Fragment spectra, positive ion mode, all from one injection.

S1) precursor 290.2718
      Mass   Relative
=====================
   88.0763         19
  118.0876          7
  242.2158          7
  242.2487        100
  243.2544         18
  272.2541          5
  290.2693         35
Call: Tentative composition C16H36NO3+. (p = 0.50). It comes off at 5.5 min.
Ranked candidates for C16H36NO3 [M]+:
- dodecyl-hydroxy-bis(2-hydroxyethyl)azanium, CCCCCCCCCCCC[N+](O)(CCO)CCO 0.43
- not listed 0.57
Peaks:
- 88.0763 C4H10NO+
- 118.0876 C5H12NO2+
- 242.2487 C15H32NO+ (CH4O2 lost)
- 290.2693 C16H36NO3+ precursor

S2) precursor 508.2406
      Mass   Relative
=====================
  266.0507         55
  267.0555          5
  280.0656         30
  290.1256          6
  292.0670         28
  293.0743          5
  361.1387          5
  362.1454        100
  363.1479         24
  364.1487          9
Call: Tentative formulas, best first: C26H38NO7S+ 0.30. It comes off at 5.9 min.

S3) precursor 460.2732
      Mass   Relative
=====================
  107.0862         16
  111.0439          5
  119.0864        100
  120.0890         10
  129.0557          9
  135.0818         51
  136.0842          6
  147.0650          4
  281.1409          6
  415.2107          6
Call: By mass alone: 135.0818 C9H11O+, 119.0864 C9H11+, 107.0862 C8H11+. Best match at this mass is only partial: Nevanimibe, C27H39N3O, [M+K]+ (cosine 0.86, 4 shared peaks). It comes off at 6.0 min.

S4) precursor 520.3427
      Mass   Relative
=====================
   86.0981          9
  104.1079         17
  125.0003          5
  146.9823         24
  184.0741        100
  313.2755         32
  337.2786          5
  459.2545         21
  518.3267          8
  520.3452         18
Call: A weak lead: LPC 18:2, C26H50NO7P, [M+H]+. (p = 0.54). It comes off at 6.6 min.
Peaks:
- 86.0981 C5H12N+
- 104.1079 C5H14NO+
- 125.0003 C2H6O4P+
- 184.0741 C5H15NO4P+
- 313.2755 C19H37O3+
- 520.3452 C26H51NO7P+ precursor

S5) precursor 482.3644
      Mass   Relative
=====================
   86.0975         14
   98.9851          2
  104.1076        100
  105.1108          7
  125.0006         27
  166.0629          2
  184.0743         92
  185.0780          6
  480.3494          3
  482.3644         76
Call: Likely the lipid LPC O-16:0 (C24H52NO6P, [M+H]+). (p = 0.75). It comes off at 6.8 min.
Peaks:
- 86.0975 C5H12N+
- 104.1076 C5H14NO+
- 125.0006 C2H6O4P+
- 184.0743 C5H15NO4P+
- 482.3644 C24H53NO6P+ precursor

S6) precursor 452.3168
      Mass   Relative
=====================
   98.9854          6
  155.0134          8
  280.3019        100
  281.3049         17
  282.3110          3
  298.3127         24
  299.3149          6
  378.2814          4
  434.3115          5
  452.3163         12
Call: A weak lead: LPE O-17:1, C22H46NO6P, [M+H]+. (p = 0.63). It comes off at 7.2 min.
Peaks:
- 98.9854 H4O4P+
- 280.3019 C19H38N+
- 298.3127 C19H40NO+
- 378.2814 C19H41NO4P+ (C3H6O2 lost)
- 452.3163 C22H47NO6P+ precursor

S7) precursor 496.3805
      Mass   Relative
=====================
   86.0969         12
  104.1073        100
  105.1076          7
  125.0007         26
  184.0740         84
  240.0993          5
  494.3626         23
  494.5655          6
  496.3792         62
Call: Likely the lipid LPC O-17:0 (C25H54NO6P, [M+H]+). (p = 0.76). It comes off at 7.2 min.
Peaks:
- 86.0969 C5H12N+
- 104.1073 C5H14NO+
- 125.0007 C2H6O4P+
- 184.0740 C5H15NO4P+
- 240.0993 C8H19NO5P+
- 496.3792 C25H55NO6P+ precursor

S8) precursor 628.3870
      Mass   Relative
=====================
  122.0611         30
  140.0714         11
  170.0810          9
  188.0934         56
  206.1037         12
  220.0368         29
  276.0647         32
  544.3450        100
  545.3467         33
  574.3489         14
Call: Tentative formulas, best first: C36H54NO8+ 0.10. It comes off at 7.3 min.

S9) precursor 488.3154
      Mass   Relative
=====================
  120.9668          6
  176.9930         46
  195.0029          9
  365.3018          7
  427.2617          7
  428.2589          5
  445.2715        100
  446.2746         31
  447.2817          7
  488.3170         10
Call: Likely the lipid LPE O-18:1 (C23H48NO6P, [M+Na]+). (p = 0.72). It comes off at 7.5 min.
Peaks:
- 176.9930 C3H7NaO5P+
- 195.0029 C3H9NaO6P+
- 365.3018 C21H42NaO3+
- 427.2617 C21H41NaO5P+ (C2H7NO lost)
- 428.2589 C20H40NNaO5P+ (C3H8O lost)
- 445.2715 C21H43NaO6P+ (C2H5N lost)
- 488.3170 C23H48NNaO6P+ precursor

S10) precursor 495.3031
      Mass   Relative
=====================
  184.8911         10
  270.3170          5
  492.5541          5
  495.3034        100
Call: Tentative composition C33H39N2O2+. This scan alone may not settle the call. It comes off at 9.5 min.

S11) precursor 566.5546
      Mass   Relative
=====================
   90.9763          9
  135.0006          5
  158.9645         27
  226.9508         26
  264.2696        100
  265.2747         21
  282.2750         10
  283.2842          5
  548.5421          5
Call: Tentative formulas, best first: C36H72NO3+ 0.68. If right, neutral C36H71NO3, [M+H]+. Assuming C36H72NO3+: main product ions: 548.5421 C36H70NO2+, 264.2696 C18H34N+. It comes off at 11.8 min.

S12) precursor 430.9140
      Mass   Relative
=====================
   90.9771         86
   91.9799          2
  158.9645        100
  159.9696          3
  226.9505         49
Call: Likely inorganic or metal-containing ion. (p = 0.80). It comes off at 12.2 min.

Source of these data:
Source given for the study: food metagenome
MS platform: maXis
Preparation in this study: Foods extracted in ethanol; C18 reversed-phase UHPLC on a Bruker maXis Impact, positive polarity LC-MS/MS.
Extract: ethanol
Material: food
Method: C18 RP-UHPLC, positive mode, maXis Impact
Dose: 10x dilution
Project: FOOD Project - Plate 1
MassIVE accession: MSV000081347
